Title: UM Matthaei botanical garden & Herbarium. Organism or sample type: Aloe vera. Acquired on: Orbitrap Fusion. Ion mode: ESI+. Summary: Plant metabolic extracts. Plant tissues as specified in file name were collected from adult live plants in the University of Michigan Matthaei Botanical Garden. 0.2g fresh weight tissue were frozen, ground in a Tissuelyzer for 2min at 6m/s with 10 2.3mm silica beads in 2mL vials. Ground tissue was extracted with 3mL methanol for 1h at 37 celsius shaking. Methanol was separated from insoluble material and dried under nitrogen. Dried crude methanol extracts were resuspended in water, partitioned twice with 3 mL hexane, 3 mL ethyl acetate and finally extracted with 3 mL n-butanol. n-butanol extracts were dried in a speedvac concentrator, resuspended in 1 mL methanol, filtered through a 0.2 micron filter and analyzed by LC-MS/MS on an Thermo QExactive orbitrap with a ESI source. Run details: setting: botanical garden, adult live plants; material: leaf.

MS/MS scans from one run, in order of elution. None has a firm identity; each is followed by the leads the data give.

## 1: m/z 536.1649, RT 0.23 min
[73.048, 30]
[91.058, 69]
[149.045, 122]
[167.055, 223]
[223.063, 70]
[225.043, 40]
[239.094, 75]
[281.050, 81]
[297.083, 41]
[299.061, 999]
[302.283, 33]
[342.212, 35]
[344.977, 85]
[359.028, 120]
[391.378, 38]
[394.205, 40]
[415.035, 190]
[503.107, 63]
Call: Likely siloxane background ion. (p = 0.95)

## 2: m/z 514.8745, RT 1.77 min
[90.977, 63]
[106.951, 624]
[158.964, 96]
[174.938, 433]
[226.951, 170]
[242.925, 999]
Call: Likely inorganic or metal-containing ion. (p = 0.80)

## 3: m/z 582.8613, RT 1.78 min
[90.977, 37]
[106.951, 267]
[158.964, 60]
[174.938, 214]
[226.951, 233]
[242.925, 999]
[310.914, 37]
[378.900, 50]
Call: Likely inorganic or metal-containing ion. (p = 0.80)

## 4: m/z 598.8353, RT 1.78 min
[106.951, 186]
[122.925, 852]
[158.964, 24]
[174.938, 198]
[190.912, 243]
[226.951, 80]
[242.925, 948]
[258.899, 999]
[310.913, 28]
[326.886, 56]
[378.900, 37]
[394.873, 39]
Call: Likely inorganic or metal-containing ion. (p = 0.80)

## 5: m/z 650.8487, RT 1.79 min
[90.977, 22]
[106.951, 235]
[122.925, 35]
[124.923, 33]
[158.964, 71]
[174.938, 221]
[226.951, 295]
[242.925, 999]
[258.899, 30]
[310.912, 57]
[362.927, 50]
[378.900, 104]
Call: Likely inorganic or metal-containing ion. (p = 0.80)

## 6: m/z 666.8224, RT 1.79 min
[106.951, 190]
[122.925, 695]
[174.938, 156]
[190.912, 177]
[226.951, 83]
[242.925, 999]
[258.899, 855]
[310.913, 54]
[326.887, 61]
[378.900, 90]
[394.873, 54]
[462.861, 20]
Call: Likely inorganic or metal-containing ion. (p = 0.80)

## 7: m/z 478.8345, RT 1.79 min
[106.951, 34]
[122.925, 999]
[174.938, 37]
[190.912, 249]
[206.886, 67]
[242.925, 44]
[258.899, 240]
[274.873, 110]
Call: Likely inorganic or metal-containing ion. (p = 0.80)

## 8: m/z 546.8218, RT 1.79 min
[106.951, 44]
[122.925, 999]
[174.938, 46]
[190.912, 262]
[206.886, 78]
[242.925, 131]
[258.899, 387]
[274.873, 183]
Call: Likely inorganic or metal-containing ion. (p = 0.80)

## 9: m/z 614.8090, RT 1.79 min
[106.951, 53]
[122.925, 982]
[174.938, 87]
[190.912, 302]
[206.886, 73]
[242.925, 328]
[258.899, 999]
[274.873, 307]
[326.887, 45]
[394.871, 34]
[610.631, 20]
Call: Likely inorganic or metal-containing ion. (p = 0.80)

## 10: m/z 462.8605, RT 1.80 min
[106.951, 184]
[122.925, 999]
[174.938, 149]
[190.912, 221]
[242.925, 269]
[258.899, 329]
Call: Likely inorganic or metal-containing ion. (p = 0.80)

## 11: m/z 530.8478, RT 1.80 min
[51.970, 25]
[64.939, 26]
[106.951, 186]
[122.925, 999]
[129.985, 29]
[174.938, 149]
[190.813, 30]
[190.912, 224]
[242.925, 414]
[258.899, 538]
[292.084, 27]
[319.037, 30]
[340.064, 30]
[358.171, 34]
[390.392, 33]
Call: Likely inorganic or metal-containing ion. (p = 0.80)

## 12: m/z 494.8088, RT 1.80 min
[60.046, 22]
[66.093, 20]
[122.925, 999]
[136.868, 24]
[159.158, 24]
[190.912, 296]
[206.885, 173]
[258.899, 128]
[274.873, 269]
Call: Likely inorganic or metal-containing ion. (p = 0.80)

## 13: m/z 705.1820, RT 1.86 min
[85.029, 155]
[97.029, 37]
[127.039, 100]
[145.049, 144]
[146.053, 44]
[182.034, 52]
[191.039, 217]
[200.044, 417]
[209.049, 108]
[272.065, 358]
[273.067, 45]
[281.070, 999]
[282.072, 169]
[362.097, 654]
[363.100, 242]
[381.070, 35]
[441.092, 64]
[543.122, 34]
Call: Ion C27H38NaO20+, likely [M+Na]+ of C27H38O20; structure open. A better scan would help confirm this. (p = 0.83).
Peak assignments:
  85.029 C4H5O2+
  127.039 C6H7O3+
  145.049 C6H9O4+
  200.044 C10H9NaO3+•
  272.065 C13H13NaO5+•
  362.097 C16H19NaO8+•

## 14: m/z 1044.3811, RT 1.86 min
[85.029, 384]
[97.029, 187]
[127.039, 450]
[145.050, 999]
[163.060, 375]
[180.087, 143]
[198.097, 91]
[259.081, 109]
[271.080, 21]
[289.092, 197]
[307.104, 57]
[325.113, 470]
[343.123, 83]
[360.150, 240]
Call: Fragments with one fitting formula: 127.039 C6H7O3+, 97.029 C5H5O2+, 85.029 C4H5O2+. No confident formula. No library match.

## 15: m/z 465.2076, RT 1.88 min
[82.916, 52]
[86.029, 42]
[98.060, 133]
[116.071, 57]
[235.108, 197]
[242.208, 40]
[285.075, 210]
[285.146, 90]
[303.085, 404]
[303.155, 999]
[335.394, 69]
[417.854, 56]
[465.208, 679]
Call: [M+H]+ of C19H32N2O11; a weak lead is COC1=C(NC(CCC(N)=O)COC2OC(CO)C(O)C(O)C2O)CC(O)(CO)CC1=O or something close to it. (p = 0.50).
Peak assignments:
  98.060 C5H8NO+
  116.071 C5H10NO2+
  235.108 C12H15N2O3+
  285.146 C13H21N2O5+ (loss of C6H12O6)
  303.085 C16H15O6+ (loss of C3H18N2O5)
  303.155 C13H23N2O6+ (loss of C6H10O5)
  465.208 C19H33N2O11+ precursor
Chance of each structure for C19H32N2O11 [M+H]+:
  COC1=C(NC(CCC(N)=O)COC2OC(CO)C(O)C(O)C2O)CC(O)(CO)CC1=O (0.38)
  COC1=C(NC(CCC(N)=O)COC2C(CO)OC(O)C(O)C2O)CC(O)(CO)CC1=O (0.18)
  COC1=C(NC(CO)CCC(N)=O)CC(CO)(OC2C(CO)OC(O)C(O)C2O)CC1=O (0.03)
  not listed (0.41)

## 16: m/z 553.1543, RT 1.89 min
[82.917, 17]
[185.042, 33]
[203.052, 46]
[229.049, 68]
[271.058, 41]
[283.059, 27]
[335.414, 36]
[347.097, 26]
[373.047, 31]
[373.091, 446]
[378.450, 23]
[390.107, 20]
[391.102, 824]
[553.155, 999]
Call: Best ion formula, uncertain: C25H29O14+. (p = 0.65).
Peak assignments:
  229.049 C13H9O4+
  373.091 C19H17O8+ (loss of C6H12O6)
  391.102 C19H19O9+ (loss of C6H10O5)
  553.155 C25H29O14+ precursor

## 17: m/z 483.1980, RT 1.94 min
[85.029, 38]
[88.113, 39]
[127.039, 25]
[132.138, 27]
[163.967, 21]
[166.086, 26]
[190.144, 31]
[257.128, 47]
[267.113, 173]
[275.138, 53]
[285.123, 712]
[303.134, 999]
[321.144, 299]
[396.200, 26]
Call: Ion C22H31N2O10+, likely [M+H]+ of C22H30N2O10; structure open. (p = 0.76).
Peak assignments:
  257.128 C15H17N2O2+
  275.138 C15H19N2O3+
  285.123 C16H17N2O3+ (loss of C6H14O7)
  303.134 C16H19N2O4+ (loss of C6H12O6)
  321.144 C16H21N2O5+ (loss of C6H10O5)

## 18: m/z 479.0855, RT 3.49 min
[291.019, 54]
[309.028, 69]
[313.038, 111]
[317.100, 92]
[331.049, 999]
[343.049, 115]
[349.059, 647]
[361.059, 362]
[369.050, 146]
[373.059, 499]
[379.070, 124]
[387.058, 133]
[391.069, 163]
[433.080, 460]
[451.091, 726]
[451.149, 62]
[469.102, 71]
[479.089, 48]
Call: Likely iron adduct ion: FeC17H27O12+. (p = 0.61)

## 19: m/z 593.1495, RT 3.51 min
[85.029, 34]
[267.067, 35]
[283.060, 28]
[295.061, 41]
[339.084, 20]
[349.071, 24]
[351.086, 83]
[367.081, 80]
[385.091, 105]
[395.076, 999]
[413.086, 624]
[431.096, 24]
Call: Ion C27H29O15+, likely [M+H]+ of C27H28O15; structure open. (p = 0.90).
Peak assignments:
  295.061 C17H11O5+
  351.086 C20H15O6+
  367.081 C20H15O7+
  385.091 C20H17O8+
  395.076 C21H15O8+ (loss of C6H14O7)
  413.086 C21H17O9+ (loss of C6H12O6)

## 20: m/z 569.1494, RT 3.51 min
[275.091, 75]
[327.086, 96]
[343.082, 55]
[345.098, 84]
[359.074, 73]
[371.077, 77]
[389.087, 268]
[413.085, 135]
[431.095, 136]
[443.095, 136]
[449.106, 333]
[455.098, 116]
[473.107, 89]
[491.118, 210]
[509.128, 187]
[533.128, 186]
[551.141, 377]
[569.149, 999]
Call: Best ion formula, uncertain: C25H29O15+. (p = 0.61).
Peak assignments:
  275.091 C15H15O5+
  327.086 C18H15O6+
  343.082 C18H15O7+
  345.098 C18H17O7+
  371.077 C19H15O8+ (loss of C6H14O7)
  389.087 C19H17O9+ (loss of C6H12O6)
  443.095 C22H19O10+ (loss of C3H10O5)
  449.106 C21H21O11+ (loss of C4H8O4)
  455.098 C23H19O10+ (loss of C2H10O5)
  473.107 C23H21O11+ (loss of C2H8O4)
  491.118 C23H23O12+ (loss of C2H6O3)
  509.128 C23H25O13+ (loss of C2H4O2)
  533.128 C25H25O13+ (loss of 2 H2O)
  551.141 C25H27O14+ (loss of H2O)
  569.149 C25H29O15+ precursor
Chance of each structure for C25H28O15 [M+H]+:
  O=c1c2cc(C3OC(CO)C(O)C(O)C3O)c(O)cc2oc2cc(O)c(C3OC(CO)C(O)C(O)C3O)c(O)c12 (0.10)
  O=c1c2ccc(O)cc2oc2c(C3OC(CO)C(O)C(O)C3O)c(O)c(C3OC(CO)C(O)C(O)C3O)c(O)c12 (0.06)
  not listed (0.84)

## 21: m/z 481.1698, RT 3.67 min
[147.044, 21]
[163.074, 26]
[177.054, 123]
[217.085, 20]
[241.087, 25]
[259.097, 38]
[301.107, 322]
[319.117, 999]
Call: Losses from the precursor: C6H10O5 to 319.117, C6H12O6 to 301.107. Ranked ion formulas (unconfirmed): C23H29O11+ (76% of fragment height); C17H30N4O10P+ (81% of fragment height). The first would be C23H28O11 as [M+H]+. If C23H29O11+: main product ions: 319.117 C17H19O6+, 301.107 C17H17O5+, 177.054 C10H9O3+. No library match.

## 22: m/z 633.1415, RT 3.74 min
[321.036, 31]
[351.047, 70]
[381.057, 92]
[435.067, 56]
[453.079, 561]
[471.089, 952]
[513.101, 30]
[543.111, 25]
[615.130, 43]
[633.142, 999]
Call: [M+Na]+ of C27H30O16; a weak lead is Lutonarin, O=c1cc(-c2ccc(O)c(O)c2)oc2cc(OC3OC(CO)C(O)C(O)C3O)c(C3OC(CO)C(O)C(O)C3O)c(O)c12 or something close to it. Class: Flavonoids. (p = 0.53).
Peak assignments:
  351.047 C17H12NaO7+
  381.057 C18H14NaO8+
  435.067 C21H16NaO9+ (loss of C6H14O7)
  453.079 C21H18NaO10+ (loss of C6H12O6)
  471.089 C21H20NaO11+ (loss of C6H10O5)
  615.130 C27H28NaO15+ (loss of H2O)
  633.142 C27H30NaO16+ precursor
Chance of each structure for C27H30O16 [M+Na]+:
  Lutonarin, O=c1cc(-c2ccc(O)c(O)c2)oc2cc(OC3OC(CO)C(O)C(O)C3O)c(C3OC(CO)C(O)C(O)C3O)c(O)c12 (0.20)
  Meloside L, O=c1cc(-c2ccc(O)c(O)c2)oc2cc(O)c(C3OC(CO)C(O)C(O)C3OC3OC(CO)C(O)C(O)C3O)c(O)c12 (0.06)
  2''-O-Galactopyranosylorientin, O=c1cc(-c2ccc(O)c(O)c2)oc2c(C3OC(CO)C(O)C(O)C3OC3OC(CO)C(O)C(O)C3O)c(O)cc(O)c12 (0.04)
  not listed (0.70)

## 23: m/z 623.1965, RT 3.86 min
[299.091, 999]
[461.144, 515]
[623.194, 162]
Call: Ion C29H35O15+, likely [M+H]+ of C29H34O15; structure open. (p = 0.80).
Peak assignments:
  299.091 C17H15O5+
  461.144 C23H25O10+ (loss of C6H10O5)
  623.194 C29H35O15+ precursor
Chance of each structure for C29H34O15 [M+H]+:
  COc1ccc(-c2cc(=O)c3ccc(OC4OC(CO)C(OC5OC(CO)C(O)C(O)C5O)C(O)C4O)cc3o2)cc1OC (0.40)
  not listed (0.60)

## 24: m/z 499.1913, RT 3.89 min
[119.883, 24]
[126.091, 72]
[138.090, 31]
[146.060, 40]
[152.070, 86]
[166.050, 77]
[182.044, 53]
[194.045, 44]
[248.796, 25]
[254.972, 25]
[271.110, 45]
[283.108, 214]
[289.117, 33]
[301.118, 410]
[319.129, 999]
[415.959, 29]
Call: Ion C22H31N2O11+, likely [M+H]+ of C22H30N2O11; structure open. (p = 0.86).
Peak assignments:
  126.091 C7H12NO+
  146.060 C9H8NO+
  152.070 C8H10NO2+
  166.050 C8H8NO3+
  182.044 C8H8NO4+
  194.045 C9H8NO4+
  301.118 C16H17N2O4+ (loss of C6H14O7)
  319.129 C16H19N2O5+ (loss of C6H12O6)

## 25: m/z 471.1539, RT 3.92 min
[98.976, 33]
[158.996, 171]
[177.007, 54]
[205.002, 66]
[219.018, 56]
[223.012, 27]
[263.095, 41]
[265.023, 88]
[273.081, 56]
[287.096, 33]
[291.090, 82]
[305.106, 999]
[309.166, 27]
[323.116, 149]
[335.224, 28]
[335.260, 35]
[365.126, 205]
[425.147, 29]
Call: Likely iron adduct ion: FeC18H31N4O7+. (p = 0.54)
